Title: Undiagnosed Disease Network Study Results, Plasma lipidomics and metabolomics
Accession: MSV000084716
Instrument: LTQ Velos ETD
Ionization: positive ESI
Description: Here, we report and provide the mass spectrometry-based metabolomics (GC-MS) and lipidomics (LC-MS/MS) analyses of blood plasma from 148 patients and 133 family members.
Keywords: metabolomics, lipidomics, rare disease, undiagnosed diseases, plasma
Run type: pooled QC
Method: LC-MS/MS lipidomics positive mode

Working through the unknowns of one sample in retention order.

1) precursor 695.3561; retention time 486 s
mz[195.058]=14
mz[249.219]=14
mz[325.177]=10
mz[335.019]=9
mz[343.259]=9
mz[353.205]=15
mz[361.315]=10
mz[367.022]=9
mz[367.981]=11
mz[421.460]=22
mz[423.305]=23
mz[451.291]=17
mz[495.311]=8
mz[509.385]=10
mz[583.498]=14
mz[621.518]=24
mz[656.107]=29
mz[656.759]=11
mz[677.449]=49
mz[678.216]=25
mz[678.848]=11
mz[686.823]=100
Best ion formula, uncertain: C35H57N2O8P2+. Another ion of the same compound would help confirm this.

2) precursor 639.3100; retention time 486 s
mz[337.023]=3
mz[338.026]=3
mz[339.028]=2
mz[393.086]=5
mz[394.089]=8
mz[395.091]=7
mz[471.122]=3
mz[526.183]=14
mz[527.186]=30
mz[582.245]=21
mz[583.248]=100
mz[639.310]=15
Losses from the precursor: C4H8 to 583.248. Tentative formulas, best first: C31H47N2O12+, score 0.12.

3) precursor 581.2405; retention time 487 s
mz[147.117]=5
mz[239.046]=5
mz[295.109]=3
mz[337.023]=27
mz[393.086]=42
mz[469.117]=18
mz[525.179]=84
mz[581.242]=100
Losses from the precursor: C4H8 to 525.179. Fragments with one fitting formula: 147.117 C11H15+. Tentative formulas, best first: C29H43O8P2+, score 0.29.

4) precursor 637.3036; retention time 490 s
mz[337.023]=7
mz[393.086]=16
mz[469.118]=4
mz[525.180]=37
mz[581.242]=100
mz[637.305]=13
Losses from the precursor: C4H8 to 581.242. Best ion formula, uncertain: C33H51O8P2+. Another ion of the same compound would help confirm this. Confidence 0.72.

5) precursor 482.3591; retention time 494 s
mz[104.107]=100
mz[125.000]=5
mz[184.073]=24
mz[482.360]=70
Assigned ions: 184.073 C5H15NO4P+, 125.000 C2H6O4P+, 104.107 C5H14NO+. Probably LPC O-16:0, C24H52NO6P, as [M+H]+. Confidence 0.84.

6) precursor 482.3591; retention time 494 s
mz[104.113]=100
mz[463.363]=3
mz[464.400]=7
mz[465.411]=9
Composition C24H53NO6P+; not identified further. This scan alone may not settle the call. Some main peaks are unassigned, so the spectrum may be mixed.

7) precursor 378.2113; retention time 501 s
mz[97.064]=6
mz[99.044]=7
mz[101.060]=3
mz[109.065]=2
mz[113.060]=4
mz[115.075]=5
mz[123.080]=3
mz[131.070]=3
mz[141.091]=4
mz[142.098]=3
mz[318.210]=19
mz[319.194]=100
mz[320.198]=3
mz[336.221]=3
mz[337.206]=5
Best ion formula, uncertain: C17H32NO8+. The call may need more than this one scan. Some main peaks are unassigned, so the spectrum may be mixed.

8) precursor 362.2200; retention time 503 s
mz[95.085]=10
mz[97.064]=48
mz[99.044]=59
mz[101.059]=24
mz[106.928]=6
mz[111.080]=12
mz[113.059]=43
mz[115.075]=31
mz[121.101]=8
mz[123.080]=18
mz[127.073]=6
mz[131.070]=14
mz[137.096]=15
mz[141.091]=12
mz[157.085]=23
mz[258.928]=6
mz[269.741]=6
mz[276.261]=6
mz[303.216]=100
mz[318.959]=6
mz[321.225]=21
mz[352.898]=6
Fragments with one fitting formula: 115.075 C6H11O2+, 113.059 C6H9O2+, 101.059 C5H9O2+, 99.044 C5H7O2+, 97.064 C6H9O+.
